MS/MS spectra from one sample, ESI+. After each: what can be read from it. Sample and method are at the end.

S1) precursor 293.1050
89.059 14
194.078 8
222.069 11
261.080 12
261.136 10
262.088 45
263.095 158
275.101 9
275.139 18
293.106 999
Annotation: Precursor loses CH2O to 263.095. Candidate ion formulas, none certain: C13H17N4O2S+ 0.59. If right, neutral C13H16N4O2S, [M+H]+. Assuming C13H17N4O2S+: assigned ions: 263.095 C12H15N4OS+, 261.080 C12H13N4OS+, 222.069 C10H12N3OS+. RT = 2.2 min

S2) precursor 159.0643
57.033 82 C3H5O+
117.054 64 C5H9O3+ loss of C2H2O
159.065 999 precursor
Annotation: Ion C7H11O4+, likely [M+H]+ of C7H10O4; structure open. This scan alone may not settle the call. RT = 2.4 min.
Chance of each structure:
methyl (E)-4-acetyloxybut-3-enoate, COC(=O)CC=COC(C)=O as [M+H]+ 16%
2-acetyloxyprop-1-enyl acetate, CC(=O)OC=C(C)OC(C)=O as [M+H]+ 11%
methyl (Z)-2-hydroxy-4-oxohex-2-enoate, CCC(=O)C=C(O)C(=O)OC as [M+H]+ 9%
Glyceryl diacetate, CC(=O)OCC(CO)OC(C)=O as [M+H-H2O]+ 8%
(1-methoxy-3-oxobut-1-en-2-yl) acetate, COC=C(OC(C)=O)C(C)=O as [M+H]+ 5%
other 51%

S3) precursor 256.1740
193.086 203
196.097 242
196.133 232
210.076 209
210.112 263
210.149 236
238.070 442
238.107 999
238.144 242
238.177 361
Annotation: Not annotated. RT = 2.5 min

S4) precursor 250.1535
160.039 11
205.096 254 C11H13N2O2+ loss of C2H7N
232.096 7
250.155 999 precursor
Annotation: Best ion formula, uncertain: C13H20N3O2+. RT = 2.5 min

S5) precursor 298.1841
89.059 319 C4H9O2+
103.038 800 C4H7O3+
121.085 344 C5H13O3+
131.070 375 C6H11O3+
133.085 693 C6H13O3+
147.065 211 C6H11O4+
207.122 999 C9H19O5+ loss of C3H9NO2
235.117 346 C10H19O6+ loss of C2H9NO
253.128 712 C10H21O7+ loss of C2H7N
281.104 274
Annotation: Ion C12H28NO7+, likely [M+NH4]+ of C12H24O7; structure open. RT = 2.5 min.
Chance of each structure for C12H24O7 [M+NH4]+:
CCOC(=O)COCCOCCOCCOCCO 26%
other 74%

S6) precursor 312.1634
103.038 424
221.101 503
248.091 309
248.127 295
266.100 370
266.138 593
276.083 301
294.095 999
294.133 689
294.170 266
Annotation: Best ion formula, uncertain: C12H26NO8+. The call may need more than this one scan. RT = 2.6 min

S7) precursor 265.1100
72.080 14 C4H10N+
86.096 14 C5H12N+
122.071 148 C6H8N3+
123.079 106 C6H9N3+•
179.063 15 C9H11N2S+ loss of C3H6N2O
220.090 106 C11H14N3S+ loss of CH3NO
237.116 191 C11H17N4S+ loss of CO
247.107 68
247.144 206
265.112 999 precursor
Annotation: Composition C12H17N4OS+; not identified further. RT = 2.6 min

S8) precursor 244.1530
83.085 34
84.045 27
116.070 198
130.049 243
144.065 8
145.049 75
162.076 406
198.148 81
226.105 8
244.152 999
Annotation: Precursor loses CH2O2 to 198.148. Fragments with one fitting formula: 162.076 C6H12NO4+, 145.049 C6H9O4+, 130.049 C5H8NO3+, 116.070 C5H10NO2+, 83.085 C6H11+. RT = 2.7 min

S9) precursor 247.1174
161.070 5 C9H9N2O+ loss of C3H6N2O
174.102 15 C10H12N3+ loss of C2H3NO2
202.097 118 C11H12N3O+ loss of CH3NO
219.123 119 C11H15N4O+ loss of CO
247.118 999 precursor
Annotation: Ion C12H15N4O2+, likely [M+H]+ of C12H14N4O2; structure open. RT = 2.7 min

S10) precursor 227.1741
83.085 11
100.112 583 C6H14N+
117.138 16
209.165 403 C12H21N2O+ loss of H2O
227.175 999 precursor
Annotation: Tentatively 1,8-diazacyclotetradecane-2,7-dione, O=C1CCCCC(=O)NCCCCCCN1 (C12H22N2O2, [M+H]+). RT = 2.8 min.
Chance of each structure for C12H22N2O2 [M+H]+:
1,8-diazacyclotetradecane-2,7-dione, O=C1CCCCC(=O)NCCCCCCN1 65%
other 35%

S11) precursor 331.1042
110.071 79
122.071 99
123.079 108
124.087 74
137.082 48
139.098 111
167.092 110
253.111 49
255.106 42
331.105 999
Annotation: Fragments with one fitting formula: 167.092 C7H11N4O+, 137.082 C6H9N4+, 124.087 C6H10N3+, 122.071 C6H8N3+, 110.071 C5H8N3+. Commonly read as 110.071 (histidine immonium), though other structures fit. RT = 2.8 min

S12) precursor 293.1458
89.059 142 C4H9O2+
143.034 21 C6H7O4+
149.021 134 C6H6NaO3+
164.068 44 C7H11NNaO2+
194.078 121 C8H13NNaO3+ loss of C5H9NO
248.089 191 C11H15NNaO4+ loss of C2H7N
261.122 35
275.103 31
275.138 70
293.147 999 precursor
Annotation: Best ion formula, uncertain: C13H22N2NaO4+. Another ion of the same compound would help confirm this. RT = 3.0 min

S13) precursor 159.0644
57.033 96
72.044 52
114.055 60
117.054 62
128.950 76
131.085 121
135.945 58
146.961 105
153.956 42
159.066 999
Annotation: Ion C7H11O4+, likely [M+H]+ of C7H10O4; structure open. RT = 3.0 min

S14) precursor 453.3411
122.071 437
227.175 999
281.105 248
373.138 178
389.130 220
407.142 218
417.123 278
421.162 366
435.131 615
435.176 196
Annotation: Best ion formula, uncertain: C24H45N4O4+. RT = 3.1 min

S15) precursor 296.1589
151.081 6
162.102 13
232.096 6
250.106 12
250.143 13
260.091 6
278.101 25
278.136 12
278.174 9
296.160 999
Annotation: Best ion formula, uncertain: C14H22N3O4+. Another ion of the same compound would help confirm this. RT = 3.1 min

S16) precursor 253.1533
72.044 45 C3H6NO+
154.086 146 C8H12NO2+ loss of C5H9NO
180.102 97 C10H14NO2+ loss of C3H7NO
208.096 999 C11H14NO3+ loss of C2H7N
226.107 25
253.155 105 precursor
Annotation: Ion C13H21N2O3+, likely [M+H]+ of C13H20N2O3; structure open. RT = 3.1 min.
Chance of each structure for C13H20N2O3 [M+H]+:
COc1ccc(OC(=O)N(C)C)c(CN(C)C)c1 6%
COc1ccc(CN(C)C)c(OC(=O)N(C)C)c1 4%
other 90%

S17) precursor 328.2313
89.059 772 C4H9O2+
103.039 300 C4H7O3+
107.070 92 C4H11O3+
133.086 999 C6H13O3+
177.112 330 C8H17O4+
195.122 96 C8H19O5+
239.149 113
265.128 63
283.175 868 C12H27O7+ loss of C2H7N
310.132 75
Annotation: Tentatively CCOCCOCCOCCOCCOCCOCCO (C14H30O7, [M+NH4]+). Class: Organooxygen compounds. RT = 3.2 min.
Chance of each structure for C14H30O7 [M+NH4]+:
CCOCCOCCOCCOCCOCCOCCO 60%
other 40%

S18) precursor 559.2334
122.071 194 C6H8N3+
149.073 118 C5H13N2OS+
263.088 109
270.137 201 C11H20N5OS+
358.135 78 C14H24N5O2S2+
411.162 87
412.146 246 C17H26N5O3S2+
429.172 999 C17H29N6O3S2+
541.224 100 C23H37N6O5S2+ loss of H2O
559.235 448 precursor
Annotation: Ion C23H39N6O6S2+, likely [M+H]+ of C23H38N6O6S2; structure open. RT = 3.3 min.
Chance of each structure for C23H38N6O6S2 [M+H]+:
CC(=C(CCO)SSCCNC(=O)CCNC(=O)C(O)C(C)(C)CO)N(C=O)Cc1cnc(C)nc1N (in silico) 10%
other 90%

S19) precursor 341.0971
103.038 15
120.044 15
176.056 137 C7H6N5O+
194.066 22
269.114 50 C13H13N6O+ loss of C2O3
295.093 163 C14H11N6O2+ loss of CH2O2
299.088 37
313.103 999 C14H13N6O3+ loss of CO
323.123 11
341.097 134 precursor
Annotation: Tentatively Nc1nc2ncc(CN(C=O)c3ccc(C(=O)O)cc3)nc2c(=O)[nH]1 (C15H12N6O4, [M+H]+). RT = 3.3 min.
Chance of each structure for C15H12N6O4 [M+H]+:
Nc1nc2ncc(CN(C=O)c3ccc(C(=O)O)cc3)nc2c(=O)[nH]1 55%
Nc1nc2ncc(CNc3ccc(C(=O)C(=O)O)cc3)nc2c(=O)[nH]1 5%
other 40%

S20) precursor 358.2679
89.059 49
103.039 59 C4H7O3+
133.086 66
227.175 40 C12H23N2O2+
228.159 76 C12H22NO3+
245.185 194 C12H25N2O3+
322.248 31 C18H32N3O2+ loss of 2 H2O
340.258 64 C18H34N3O3+ loss of H2O
341.242 144 C18H33N2O4+ loss of NH3
358.269 999 precursor
Annotation: Likely 6-[6-(6-aminohexanoylamino)hexanoylamino]hexanoic acid, NCCCCCC(=O)NCCCCCC(=O)NCCCCCC(=O)O (C18H35N3O4, [M+H]+). RT = 3.4 min.
Chance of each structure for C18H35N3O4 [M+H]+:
6-[6-(6-aminohexanoylamino)hexanoylamino]hexanoic acid, NCCCCCC(=O)NCCCCCC(=O)NCCCCCC(=O)O 75%
other 25%

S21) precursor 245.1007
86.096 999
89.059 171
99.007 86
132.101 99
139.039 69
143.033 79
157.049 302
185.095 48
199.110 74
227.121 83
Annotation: Fragments with one fitting formula: 157.049 C7H9O4+, 143.033 C6H7O4+, 139.039 C7H7O3+, 99.007 C4H3O3+, 89.059 C4H9O2+, 86.096 C5H12N+. Commonly read as 89.059 (polyethylene glycol unit), 86.096 (leucine or isoleucine immonium), though other structures fit. RT = 3.5 min

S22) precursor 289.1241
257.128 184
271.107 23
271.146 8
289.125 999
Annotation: Composition C11H22NaO7+; not identified further. Another ion of the same compound would help confirm this. RT = 3.5 min

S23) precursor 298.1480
103.039 140 C4H7O3+
103.075 150 C5H11O2+
117.054 999 C5H9O3+
154.122 73 C9H16NO+
161.081 69 C7H13O4+
198.149 64
223.117 50 C9H19O6+ loss of C2H5NO2
280.080 45
280.116 102
280.157 52
Annotation: Tentatively COC(=O)COCCOCCOCCOCC(=O)O (C11H20O8, [M+NH4]+). Class: Carboxylic acids and derivatives. RT = 3.7 min.
Chance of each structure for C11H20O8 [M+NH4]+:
COC(=O)COCCOCCOCCOCC(=O)O 54%
other 46%

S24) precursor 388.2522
87.044 48 C4H7O2+
89.059 838 C4H9O2+
107.070 80 C4H11O3+
133.086 999 C6H13O3+
177.112 264 C8H17O4+
327.200 39
335.112 33
353.121 31
371.227 115 C16H35O9+ loss of NH3
388.255 94 precursor
Annotation: Likely Octaethylene glycol, OCCOCCOCCOCCOCCOCCOCCOCCO (C16H34O9, [M+NH4]+). Class: Organooxygen compounds. RT = 3.9 min.
Chance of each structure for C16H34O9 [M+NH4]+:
Octaethylene glycol, OCCOCCOCCOCCOCCOCCOCCOCCO 88%
other 12%

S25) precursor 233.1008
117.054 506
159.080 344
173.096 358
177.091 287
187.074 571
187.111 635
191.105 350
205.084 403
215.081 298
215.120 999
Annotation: Best ion formula, uncertain: C10H17O6+. Another ion of the same compound would help confirm this. RT = 3.9 min

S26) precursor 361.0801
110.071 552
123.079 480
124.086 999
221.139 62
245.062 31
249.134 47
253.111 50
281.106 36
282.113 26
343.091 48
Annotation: Fragments with one fitting formula: 124.086 C6H10N3+, 110.071 C5H8N3+. Commonly read as 110.071 (histidine immonium), though other structures fit. RT = 4.0 min

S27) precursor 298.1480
59.049 30
103.039 139 C4H7O3+
103.075 165 C5H11O2+
117.054 999 C5H9O3+
147.065 27
161.080 82 C7H13O4+
179.091 20
221.101 27
223.117 64 C9H19O6+ loss of C2H5NO2
235.117 52 C10H19O6+ loss of CH5NO2
Annotation: Tentatively COC(=O)COCCOCCOCCOCC(=O)O (C11H20O8, [M+NH4]+). Class: Carboxylic acids and derivatives. RT = 4.0 min.
Chance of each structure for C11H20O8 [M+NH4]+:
COC(=O)COCCOCCOCCOCC(=O)O 57%
other 43%

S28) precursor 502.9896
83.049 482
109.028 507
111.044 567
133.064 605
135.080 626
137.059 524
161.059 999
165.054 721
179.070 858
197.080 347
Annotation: Fragments with one fitting formula: 137.059 C8H9O2+, 135.080 C9H11O+, 111.044 C6H7O2+, 109.028 C6H5O2+, 83.049 C5H7O+. RT = 4.1 min

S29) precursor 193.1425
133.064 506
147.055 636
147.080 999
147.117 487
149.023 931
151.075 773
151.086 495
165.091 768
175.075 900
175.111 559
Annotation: Not annotated. RT = 4.1 min

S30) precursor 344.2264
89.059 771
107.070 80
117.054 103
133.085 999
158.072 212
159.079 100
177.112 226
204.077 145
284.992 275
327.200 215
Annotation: Precursor loses NH3 to 327.200. Fragments with one fitting formula: 133.085 C6H13O3+, 117.054 C5H9O3+, 107.070 C4H11O3+, 89.059 C4H9O2+. Commonly read as 133.085 (polyethylene glycol unit), 89.059 (polyethylene glycol unit), though other structures fit. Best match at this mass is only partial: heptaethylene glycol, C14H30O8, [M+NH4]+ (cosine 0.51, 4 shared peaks). RT = 4.1 min

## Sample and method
Source given for the study: environmental samples
Acquired on: LTQ Orbitrap Elite
This injection: material: bulk seawater dissolved organic matter; extract: solid phase extraction, PPL 200 mg
Dataset: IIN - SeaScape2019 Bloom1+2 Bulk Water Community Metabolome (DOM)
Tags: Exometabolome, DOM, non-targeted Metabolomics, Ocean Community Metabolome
